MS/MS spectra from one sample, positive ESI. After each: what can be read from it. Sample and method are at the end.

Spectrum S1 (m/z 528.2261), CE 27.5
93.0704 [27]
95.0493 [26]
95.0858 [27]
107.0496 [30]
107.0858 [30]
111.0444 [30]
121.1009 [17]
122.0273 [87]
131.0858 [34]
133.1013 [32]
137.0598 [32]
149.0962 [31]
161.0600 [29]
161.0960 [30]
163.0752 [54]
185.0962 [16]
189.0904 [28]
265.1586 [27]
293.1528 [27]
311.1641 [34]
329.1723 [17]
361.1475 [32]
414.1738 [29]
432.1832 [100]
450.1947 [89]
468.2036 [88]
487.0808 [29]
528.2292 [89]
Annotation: Small ions: 149.0962 C10H13O+, 137.0598 C8H9O2+, 133.1013 C10H13+, 131.0858 C10H11+, 121.1009 C9H13+, 111.0444 C6H7O2+, 107.0858 C8H11+, 107.0496 C7H7O+, 95.0858 C7H11+, 95.0493 C6H7O+, 93.0704 C7H9+. No formula scored well. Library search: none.

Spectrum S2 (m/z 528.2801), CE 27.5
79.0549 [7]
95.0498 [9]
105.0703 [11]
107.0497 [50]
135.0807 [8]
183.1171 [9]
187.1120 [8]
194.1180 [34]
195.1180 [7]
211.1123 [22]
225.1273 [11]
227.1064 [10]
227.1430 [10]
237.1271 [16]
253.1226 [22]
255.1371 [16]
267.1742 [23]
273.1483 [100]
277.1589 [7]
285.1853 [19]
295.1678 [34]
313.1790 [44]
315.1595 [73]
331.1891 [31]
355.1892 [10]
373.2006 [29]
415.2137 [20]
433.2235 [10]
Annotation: Best ion formula, uncertain: C26H42NO10+.
Annotated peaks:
433.2235 C24H33O7+
285.1853 C19H25O2+
277.1589 C20H21O+
273.1483 C17H21O3+
267.1742 C19H23O+
253.1226 C17H17O2+
237.1271 C17H17O+
227.1430 C16H19O+
227.1064 C15H15O2+
225.1273 C16H17O+
211.1123 C15H15O+
194.1180 C11H16NO2+
187.1120 C13H15O+
183.1171 C14H15+
135.0807 C9H11O+
107.0497 C7H7O+
105.0703 C8H9+
95.0498 C6H7O+
79.0549 C6H7+

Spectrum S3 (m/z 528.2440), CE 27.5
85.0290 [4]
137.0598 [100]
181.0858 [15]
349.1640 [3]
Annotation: C25H38NO11+; most likely C25H34O11 as [M+NH4]+. No structure assigned.
Structure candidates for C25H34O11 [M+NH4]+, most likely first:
COc1cc(CC(CO)Oc2ccc(CCCOC3OC(CO)C(O)C(O)C3O)cc2O)ccc1O: 13%
none of these: 87%
Annotated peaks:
181.0858 C10H13O3+
137.0598 C8H9O2+
85.0290 C4H5O2+

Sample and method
Study organism: Taxus wallichiana var. chinensis
MS platform: Q Exactive
Dataset: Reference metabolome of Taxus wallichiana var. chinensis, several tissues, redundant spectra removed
